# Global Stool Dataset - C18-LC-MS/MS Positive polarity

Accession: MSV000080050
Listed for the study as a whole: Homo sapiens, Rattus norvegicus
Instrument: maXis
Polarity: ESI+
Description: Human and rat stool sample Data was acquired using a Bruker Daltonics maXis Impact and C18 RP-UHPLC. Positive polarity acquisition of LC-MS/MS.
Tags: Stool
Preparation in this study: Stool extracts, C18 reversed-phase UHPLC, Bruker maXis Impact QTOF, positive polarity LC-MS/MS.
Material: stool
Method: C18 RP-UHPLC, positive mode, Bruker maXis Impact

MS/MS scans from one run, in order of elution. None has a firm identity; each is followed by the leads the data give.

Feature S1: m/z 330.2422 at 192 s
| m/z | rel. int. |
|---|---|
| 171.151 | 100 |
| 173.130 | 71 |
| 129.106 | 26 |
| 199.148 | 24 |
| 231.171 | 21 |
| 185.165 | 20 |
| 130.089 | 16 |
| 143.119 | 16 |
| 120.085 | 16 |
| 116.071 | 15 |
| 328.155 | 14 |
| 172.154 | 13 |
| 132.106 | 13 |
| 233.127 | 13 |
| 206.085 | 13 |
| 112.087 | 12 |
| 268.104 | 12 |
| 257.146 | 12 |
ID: Best ion formula, uncertain: C21H32NO2+. Some main peaks are unassigned, so the spectrum may be mixed.

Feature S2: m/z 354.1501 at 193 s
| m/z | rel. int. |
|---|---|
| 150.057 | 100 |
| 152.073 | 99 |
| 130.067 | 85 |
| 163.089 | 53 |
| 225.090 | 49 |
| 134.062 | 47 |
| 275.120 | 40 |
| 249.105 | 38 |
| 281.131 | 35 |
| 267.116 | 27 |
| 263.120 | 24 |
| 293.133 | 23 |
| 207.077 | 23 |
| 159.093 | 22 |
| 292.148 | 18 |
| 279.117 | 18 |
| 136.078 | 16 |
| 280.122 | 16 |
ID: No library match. No formula scored well. Losses from the precursor: C2H5NO2 to 279.117.

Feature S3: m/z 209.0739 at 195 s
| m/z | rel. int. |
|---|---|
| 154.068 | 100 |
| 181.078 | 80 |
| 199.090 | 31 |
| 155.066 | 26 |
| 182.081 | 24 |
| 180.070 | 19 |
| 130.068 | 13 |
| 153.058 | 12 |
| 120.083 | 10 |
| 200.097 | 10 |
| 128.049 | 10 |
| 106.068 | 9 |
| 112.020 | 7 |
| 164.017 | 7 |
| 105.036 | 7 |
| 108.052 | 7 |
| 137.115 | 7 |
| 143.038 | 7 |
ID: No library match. No formula scored well. Losses from the precursor: CO to 181.078.

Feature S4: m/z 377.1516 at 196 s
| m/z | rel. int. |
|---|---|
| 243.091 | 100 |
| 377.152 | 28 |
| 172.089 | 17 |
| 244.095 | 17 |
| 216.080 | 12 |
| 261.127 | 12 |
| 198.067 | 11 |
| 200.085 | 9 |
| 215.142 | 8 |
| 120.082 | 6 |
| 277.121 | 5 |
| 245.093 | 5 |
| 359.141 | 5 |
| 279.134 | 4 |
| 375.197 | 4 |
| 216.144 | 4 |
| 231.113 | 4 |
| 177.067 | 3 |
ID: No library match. Candidate ion formulas, none certain: C19H25N2O4S+ (90% of fragment height). If right, neutral C19H24N2O4S, [M+H]+. Assuming C19H25N2O4S+: fragment formulas: 359.141 C19H23N2O3S+, 261.127 C11H21N2O3S+, 243.091 C17H11N2+, 216.080 C16H10N+, 215.142 C15H19O+, 120.082 C8H10N+.

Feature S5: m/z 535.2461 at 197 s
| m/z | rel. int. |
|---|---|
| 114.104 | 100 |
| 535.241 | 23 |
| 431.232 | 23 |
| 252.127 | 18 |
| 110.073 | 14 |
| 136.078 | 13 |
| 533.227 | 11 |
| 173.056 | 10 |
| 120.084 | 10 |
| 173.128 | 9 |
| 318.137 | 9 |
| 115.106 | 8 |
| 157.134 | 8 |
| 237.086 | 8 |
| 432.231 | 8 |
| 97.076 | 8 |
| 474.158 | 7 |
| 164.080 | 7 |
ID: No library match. No formula scored well. Fragments with one fitting formula: 157.134 C8H17N2O+, 97.076 C5H9N2+.

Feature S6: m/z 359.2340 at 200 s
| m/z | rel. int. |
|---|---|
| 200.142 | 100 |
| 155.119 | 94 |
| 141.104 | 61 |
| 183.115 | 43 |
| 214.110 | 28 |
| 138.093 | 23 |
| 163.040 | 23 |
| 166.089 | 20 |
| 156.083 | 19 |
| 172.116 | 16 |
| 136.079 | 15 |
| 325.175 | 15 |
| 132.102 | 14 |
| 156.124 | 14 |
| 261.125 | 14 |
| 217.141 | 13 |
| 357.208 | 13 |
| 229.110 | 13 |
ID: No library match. No formula scored well.

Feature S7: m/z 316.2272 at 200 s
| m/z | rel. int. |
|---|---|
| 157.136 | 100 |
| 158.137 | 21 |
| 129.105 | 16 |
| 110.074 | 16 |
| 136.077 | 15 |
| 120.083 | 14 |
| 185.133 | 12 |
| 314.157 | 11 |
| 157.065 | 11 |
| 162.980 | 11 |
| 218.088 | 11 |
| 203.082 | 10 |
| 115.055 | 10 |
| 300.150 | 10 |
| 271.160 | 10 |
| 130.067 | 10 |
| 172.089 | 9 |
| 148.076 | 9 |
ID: Best ion formula, uncertain: C20H30NO2+. Some main peaks are unassigned, so the spectrum may be mixed.

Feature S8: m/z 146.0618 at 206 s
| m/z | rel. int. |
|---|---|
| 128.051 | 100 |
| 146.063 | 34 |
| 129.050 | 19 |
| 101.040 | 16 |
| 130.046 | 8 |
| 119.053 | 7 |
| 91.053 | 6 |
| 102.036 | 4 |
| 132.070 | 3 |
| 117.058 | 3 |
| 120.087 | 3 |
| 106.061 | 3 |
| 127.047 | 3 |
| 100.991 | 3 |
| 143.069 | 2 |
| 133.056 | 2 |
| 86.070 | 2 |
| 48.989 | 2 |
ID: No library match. No formula scored well. Losses from the precursor: H2O to 128.051, CH3NO to 101.040.

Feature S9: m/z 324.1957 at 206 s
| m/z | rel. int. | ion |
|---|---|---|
| 181.100 | 100 | C14H13+ |
| 163.089 | 87 |  |
| 225.125 | 27 | C16H17O+ loss of C5H9NO |
| 223.148 | 14 | C17H19+ |
| 112.084 | 14 |  |
| 322.190 | 12 |  |
| 110.072 | 11 |  |
| 129.106 | 11 |  |
| 120.082 | 10 |  |
| 135.093 | 10 |  |
| 121.079 | 9 |  |
| 164.076 | 9 |  |
| 170.096 | 9 | C12H12N+ |
| 322.234 | 9 |  |
| 207.112 | 8 |  |
| 180.103 | 8 | C10H14NO2+ |
| 222.143 | 8 |  |
| 240.104 | 8 |  |
ID: Best ion formula, uncertain: C21H26NO2+. (p = 0.67)

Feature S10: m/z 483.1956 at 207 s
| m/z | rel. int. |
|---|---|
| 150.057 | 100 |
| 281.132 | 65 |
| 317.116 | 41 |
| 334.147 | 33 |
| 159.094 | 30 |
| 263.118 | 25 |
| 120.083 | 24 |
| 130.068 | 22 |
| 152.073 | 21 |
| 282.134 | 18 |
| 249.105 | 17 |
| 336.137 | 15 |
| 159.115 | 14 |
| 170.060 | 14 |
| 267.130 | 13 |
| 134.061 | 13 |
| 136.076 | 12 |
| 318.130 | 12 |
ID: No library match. No formula scored well. Fragments with one fitting formula: 136.076 C8H10NO+.

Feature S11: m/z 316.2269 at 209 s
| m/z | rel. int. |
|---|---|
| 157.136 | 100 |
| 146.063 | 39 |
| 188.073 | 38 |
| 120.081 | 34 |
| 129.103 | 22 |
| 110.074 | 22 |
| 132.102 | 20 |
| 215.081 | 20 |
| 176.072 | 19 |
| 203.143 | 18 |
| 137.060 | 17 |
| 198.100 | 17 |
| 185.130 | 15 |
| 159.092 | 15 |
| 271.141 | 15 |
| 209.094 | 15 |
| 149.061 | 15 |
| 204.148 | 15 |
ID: Best ion formula, uncertain: C20H30NO2+. Some main peaks are unassigned, so the spectrum may be mixed.

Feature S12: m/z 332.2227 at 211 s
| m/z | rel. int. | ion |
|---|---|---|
| 173.131 | 100 | C13H17+ |
| 174.134 | 16 |  |
| 128.108 | 14 | C7H14NO+ |
| 330.207 | 7 |  |
| 132.104 | 7 |  |
| 312.192 | 6 |  |
| 130.069 | 6 |  |
| 110.072 | 6 |  |
| 284.128 | 5 |  |
| 178.120 | 5 |  |
| 223.079 | 5 |  |
| 201.126 | 5 | C14H17O+ |
| 132.077 | 5 |  |
| 233.133 | 5 | C18H17+ loss of C2H13NO3 |
| 160.076 | 4 | C10H10NO+ |
| 210.089 | 4 |  |
| 272.192 | 4 |  |
| 188.074 | 4 |  |
ID: Best ion formula, uncertain: C20H30NO3+. (p = 0.55)

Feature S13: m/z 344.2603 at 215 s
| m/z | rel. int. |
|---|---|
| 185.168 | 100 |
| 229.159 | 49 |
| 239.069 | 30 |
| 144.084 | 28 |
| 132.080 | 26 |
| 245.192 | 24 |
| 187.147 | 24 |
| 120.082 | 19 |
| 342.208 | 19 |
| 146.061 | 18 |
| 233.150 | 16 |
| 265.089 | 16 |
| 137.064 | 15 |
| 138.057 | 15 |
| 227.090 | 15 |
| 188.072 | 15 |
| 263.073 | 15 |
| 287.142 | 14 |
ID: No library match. No formula scored well.

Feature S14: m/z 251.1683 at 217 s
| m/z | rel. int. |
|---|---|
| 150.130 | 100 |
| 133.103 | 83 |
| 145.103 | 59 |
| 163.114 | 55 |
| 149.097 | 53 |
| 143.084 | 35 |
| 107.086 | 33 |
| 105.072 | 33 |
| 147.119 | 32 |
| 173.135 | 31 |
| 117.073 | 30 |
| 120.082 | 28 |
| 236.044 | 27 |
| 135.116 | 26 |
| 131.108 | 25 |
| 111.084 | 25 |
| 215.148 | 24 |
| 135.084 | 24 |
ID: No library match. No formula scored well. Losses from the precursor: 2 H2O to 215.148. Fragments with one fitting formula: 131.108 C7H15O2+.

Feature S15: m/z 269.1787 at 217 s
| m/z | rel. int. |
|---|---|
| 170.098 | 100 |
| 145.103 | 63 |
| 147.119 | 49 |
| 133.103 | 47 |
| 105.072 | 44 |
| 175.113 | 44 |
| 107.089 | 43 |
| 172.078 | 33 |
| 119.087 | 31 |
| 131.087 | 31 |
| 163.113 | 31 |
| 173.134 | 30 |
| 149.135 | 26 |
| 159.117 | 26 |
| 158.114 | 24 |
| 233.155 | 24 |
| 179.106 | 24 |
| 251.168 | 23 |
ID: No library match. No formula scored well. Losses from the precursor: H2O to 251.168.

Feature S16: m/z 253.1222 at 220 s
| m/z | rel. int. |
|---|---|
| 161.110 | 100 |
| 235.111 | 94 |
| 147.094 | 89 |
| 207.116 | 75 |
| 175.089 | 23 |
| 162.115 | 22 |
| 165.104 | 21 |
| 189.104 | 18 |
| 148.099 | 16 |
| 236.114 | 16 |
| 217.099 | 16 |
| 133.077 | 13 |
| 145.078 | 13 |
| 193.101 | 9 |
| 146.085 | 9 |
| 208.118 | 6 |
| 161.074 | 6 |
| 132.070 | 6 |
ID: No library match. Candidate ion formulas, none certain: C9H21N2O4S+ (82% of fragment height). Losses from the precursor: H2O to 235.111, 2 H2O to 217.099, CH2O2 to 207.116.

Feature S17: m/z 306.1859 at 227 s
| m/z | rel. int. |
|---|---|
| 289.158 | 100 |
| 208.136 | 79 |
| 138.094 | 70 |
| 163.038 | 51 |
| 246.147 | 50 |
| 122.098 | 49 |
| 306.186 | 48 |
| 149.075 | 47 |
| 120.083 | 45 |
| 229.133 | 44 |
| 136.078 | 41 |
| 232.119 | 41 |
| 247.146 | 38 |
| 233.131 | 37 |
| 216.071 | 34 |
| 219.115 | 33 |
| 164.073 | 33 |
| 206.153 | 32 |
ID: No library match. No formula scored well. Losses from the precursor: NH3 to 289.158.

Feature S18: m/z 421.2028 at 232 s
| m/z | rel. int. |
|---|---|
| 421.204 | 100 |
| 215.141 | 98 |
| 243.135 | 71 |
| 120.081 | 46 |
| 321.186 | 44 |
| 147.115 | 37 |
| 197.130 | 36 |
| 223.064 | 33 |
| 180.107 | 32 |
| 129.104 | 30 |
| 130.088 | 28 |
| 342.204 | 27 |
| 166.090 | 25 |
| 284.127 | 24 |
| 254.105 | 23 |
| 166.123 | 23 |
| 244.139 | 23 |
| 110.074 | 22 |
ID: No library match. No formula scored well. Fragments with one fitting formula: 120.081 C8H10N+.

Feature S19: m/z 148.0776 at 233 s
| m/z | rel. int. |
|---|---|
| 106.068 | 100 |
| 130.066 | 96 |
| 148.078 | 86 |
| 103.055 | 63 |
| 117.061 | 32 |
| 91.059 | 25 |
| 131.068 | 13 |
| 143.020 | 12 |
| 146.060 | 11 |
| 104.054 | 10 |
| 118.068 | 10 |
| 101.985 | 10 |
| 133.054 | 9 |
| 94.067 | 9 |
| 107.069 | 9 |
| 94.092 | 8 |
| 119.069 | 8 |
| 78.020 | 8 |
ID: Best ion formula, uncertain: C6H14NOS+. The call may need more than this one scan.

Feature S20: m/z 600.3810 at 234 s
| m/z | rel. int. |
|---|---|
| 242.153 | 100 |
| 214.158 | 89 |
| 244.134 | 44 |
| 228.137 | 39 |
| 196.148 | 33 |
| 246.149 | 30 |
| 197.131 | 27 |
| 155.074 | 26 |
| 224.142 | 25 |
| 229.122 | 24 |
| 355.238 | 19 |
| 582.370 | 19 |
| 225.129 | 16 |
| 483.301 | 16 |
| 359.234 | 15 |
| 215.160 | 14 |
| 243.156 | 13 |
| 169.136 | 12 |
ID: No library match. No formula scored well. Losses from the precursor: H2O to 582.370.

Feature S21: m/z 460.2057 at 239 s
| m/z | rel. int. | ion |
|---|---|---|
| 460.205 | 100 | C23H30N3O7+ (precursor) |
| 306.139 | 68 |  |
| 180.105 | 42 |  |
| 206.083 | 35 |  |
| 137.063 | 33 |  |
| 292.121 | 24 |  |
| 280.160 | 21 |  |
| 307.139 | 19 |  |
| 324.150 | 18 | C22H18N3+ |
| 224.095 | 16 |  |
| 152.073 | 14 |  |
| 305.158 | 12 | C14H25O7+ |
| 192.070 | 11 |  |
| 200.144 | 10 | C14H18N+ |
| 120.085 | 9 |  |
| 164.074 | 9 |  |
| 458.181 | 8 |  |
| 207.088 | 8 |  |
ID: Best ion formula, uncertain: C23H30N3O7+. This scan alone may not settle the call. (p = 0.70)

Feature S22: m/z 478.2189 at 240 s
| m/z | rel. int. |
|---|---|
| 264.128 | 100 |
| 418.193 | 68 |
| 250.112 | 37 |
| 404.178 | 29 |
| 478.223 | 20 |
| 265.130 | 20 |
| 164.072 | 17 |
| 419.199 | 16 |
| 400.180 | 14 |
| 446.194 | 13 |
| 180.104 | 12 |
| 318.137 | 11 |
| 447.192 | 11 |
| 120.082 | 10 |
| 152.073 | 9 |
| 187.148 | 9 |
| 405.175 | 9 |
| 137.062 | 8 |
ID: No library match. No formula scored well. Losses from the precursor: CH4O to 446.194. Fragments with one fitting formula: 120.082 C8H10N+.

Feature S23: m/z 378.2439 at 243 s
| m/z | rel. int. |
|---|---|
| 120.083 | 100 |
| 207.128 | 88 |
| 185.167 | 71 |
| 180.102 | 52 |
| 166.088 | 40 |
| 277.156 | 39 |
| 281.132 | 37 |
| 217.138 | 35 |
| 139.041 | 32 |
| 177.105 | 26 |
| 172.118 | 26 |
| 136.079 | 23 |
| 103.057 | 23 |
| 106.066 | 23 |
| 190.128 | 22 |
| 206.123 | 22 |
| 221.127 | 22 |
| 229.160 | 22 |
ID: Best ion formula, uncertain: C22H36NO2S+. This scan alone may not settle the call.

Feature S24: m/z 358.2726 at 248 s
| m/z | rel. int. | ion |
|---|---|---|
| 199.181 | 100 | C11H23N2O+ |
| 179.093 | 51 |  |
| 168.138 | 33 | C10H18NO+ |
| 146.096 | 31 | C10H12N+ |
| 245.189 | 29 | C17H25O+ |
| 169.140 | 25 |  |
| 178.088 | 24 |  |
| 126.093 | 24 |  |
| 176.071 | 24 | C10H10NO2+ |
| 120.083 | 23 |  |
| 196.101 | 23 |  |
| 130.064 | 23 | C9H8N+ |
| 164.069 | 21 | C9H10NO2+ |
| 227.177 | 21 | C17H23+ |
| 150.089 | 21 |  |
| 169.098 | 21 | C8H13N2O2+ |
| 168.092 | 20 |  |
| 196.133 | 20 | C11H18NO2+ |
ID: Best ion formula, uncertain: C18H36N3O4+. This scan alone may not settle the call. (p = 0.86).
Candidates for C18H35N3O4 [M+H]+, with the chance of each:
  Leu-leu-leu, CC(C)CC(N)C(=O)NC(CC(C)C)C(=O)NC(CC(C)C)C(=O)O 0.28
  Ile-Ile-Ile, CCC(C)C(N)C(=O)NC(C(=O)NC(C(=O)O)C(C)CC)C(C)CC 0.13
  Leu-Ile-Ile, CCC(C)C(NC(=O)C(NC(=O)C(N)CC(C)C)C(C)CC)C(=O)O 0.09
  Leu-Leu-Ile, CCC(C)C(NC(=O)C(CC(C)C)NC(=O)C(N)CC(C)C)C(=O)O 0.05
  Ile-Ile-Leu, CCC(C)C(N)C(=O)NC(C(=O)NC(CC(C)C)C(=O)O)C(C)CC 0.03
  none of these 0.42

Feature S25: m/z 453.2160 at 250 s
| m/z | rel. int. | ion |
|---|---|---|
| 150.055 | 100 | C8H8NO2+ |
| 281.129 | 44 | C17H17N2O2+ |
| 152.070 | 30 | C8H10NO2+ |
| 287.141 | 29 |  |
| 130.065 | 19 | C9H8N+ |
| 263.118 | 18 | C17H15N2O+ |
| 159.091 | 17 | C10H11N2+ |
| 304.167 | 16 |  |
| 249.102 | 11 | C16H13N2O+ |
| 151.059 | 10 |  |
| 122.061 | 10 | C7H8NO+ |
| 144.081 | 9 | C10H10N+ |
| 282.133 | 9 |  |
| 318.127 | 8 |  |
| 336.138 | 7 |  |
| 290.129 | 7 | C18H16N3O+ |
| 185.071 | 7 | C11H9N2O+ |
| 120.082 | 6 |  |
ID: Likely formula C24H28N4O5 ([M+H]+, ion C24H29N4O5+). (p = 0.75)
